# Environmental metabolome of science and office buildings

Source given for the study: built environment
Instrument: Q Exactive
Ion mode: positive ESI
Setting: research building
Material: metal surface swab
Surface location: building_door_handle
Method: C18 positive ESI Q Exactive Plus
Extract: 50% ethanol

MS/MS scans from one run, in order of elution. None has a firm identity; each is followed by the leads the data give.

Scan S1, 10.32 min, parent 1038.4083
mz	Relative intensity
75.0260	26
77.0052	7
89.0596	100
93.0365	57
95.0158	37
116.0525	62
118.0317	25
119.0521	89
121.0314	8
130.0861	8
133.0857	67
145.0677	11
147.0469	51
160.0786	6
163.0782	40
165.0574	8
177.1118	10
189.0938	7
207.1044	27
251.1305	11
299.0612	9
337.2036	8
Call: Low-mass fragments fit 130.0861 C6H12NO2+, 89.0596 C4H9O2+.

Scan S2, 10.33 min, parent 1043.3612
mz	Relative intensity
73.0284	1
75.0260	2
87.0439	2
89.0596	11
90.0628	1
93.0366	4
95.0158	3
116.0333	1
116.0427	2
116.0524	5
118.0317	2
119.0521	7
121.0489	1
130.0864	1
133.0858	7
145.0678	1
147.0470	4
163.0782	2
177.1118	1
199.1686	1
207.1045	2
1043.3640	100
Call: Low-mass fragments fit 130.0864 C6H12NO2+, 89.0596 C4H9O2+, 87.0439 C4H7O2+, 73.0284 C3H5O2+.

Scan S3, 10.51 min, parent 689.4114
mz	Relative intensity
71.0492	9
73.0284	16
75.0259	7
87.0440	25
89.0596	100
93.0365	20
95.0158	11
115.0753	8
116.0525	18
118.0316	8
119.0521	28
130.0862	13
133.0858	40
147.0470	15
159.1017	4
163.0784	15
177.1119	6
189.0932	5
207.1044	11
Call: Low-mass fragments fit 130.0862 C6H12NO2+, 115.0753 C6H11O2+, 89.0596 C4H9O2+, 87.0440 C4H7O2+, 73.0284 C3H5O2+, 71.0492 C4H7O+.
